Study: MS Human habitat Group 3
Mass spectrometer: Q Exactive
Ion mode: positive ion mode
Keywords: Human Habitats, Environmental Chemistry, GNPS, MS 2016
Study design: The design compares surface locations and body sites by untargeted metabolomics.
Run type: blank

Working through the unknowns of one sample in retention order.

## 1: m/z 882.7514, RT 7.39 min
87.0446=64 [C4H7O2+]|89.0610=20|97.0662=14|99.0810=32 [C6H11O+]|101.0603=42 [C5H9O2+]|101.0975=16|115.0756=51 [C6H11O2+]|117.0913=100 [C6H13O2+]|145.1223=70 [C8H17O2+]|157.1243=21|175.1328=41 [C9H19O3+]|233.1781=22 [C15H23NO+•]|447.3552=15|815.7274=20
-> Best ion formula, uncertain: C56H100NO6+. Confidence 0.58.

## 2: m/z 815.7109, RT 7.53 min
83.0861=17 [C6H11+]|85.0766=18|85.1017=17 [C6H13+]|87.0446=38 [C4H7O2+]|89.0602=100|97.1025=12|101.0602=15 [C5H9O2+]|103.0767=14|115.0757=43 [C6H11O2+]|117.0912=41 [C6H13O2+]|133.0860=57|175.1353=14|177.1120=20|283.2639=18 [C18H35O2+]
-> Best ion formula, uncertain: C50H96NaO6+. Another ion of the same compound would help confirm this. Confidence 0.52.

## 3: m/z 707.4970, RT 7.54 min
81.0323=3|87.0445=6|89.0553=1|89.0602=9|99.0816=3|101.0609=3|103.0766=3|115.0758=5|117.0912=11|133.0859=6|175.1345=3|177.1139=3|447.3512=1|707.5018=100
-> By mass alone: 117.0912 C6H13O2+, 115.0758 C6H11O2+, 89.0602 C4H9O2+, 87.0445 C4H7O2+. Possible markers: 89.0602 (polyethylene glycol unit).

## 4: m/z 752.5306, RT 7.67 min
81.0325=22|87.0445=39 [C4H7O2+]|89.0603=47|99.0818=26|101.0612=25|103.0766=23|115.0757=38 [C6H11O2+]|115.1129=18 [C7H15O+]|117.0913=100 [C6H13O2+]|133.0873=26|157.1235=12 [C9H17O2+]|173.1558=32|175.1330=36 [C9H19O3+]|309.2838=27
-> Best ion formula, uncertain: C42H74NO10+. Confidence 0.69.

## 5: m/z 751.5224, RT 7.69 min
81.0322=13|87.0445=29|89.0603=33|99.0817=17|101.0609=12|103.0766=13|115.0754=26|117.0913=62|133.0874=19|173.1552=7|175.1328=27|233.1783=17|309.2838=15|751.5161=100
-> By mass alone: 117.0913 C6H13O2+, 115.0754 C6H11O2+, 89.0603 C4H9O2+, 87.0445 C4H7O2+. Possible markers: 89.0603 (polyethylene glycol unit).
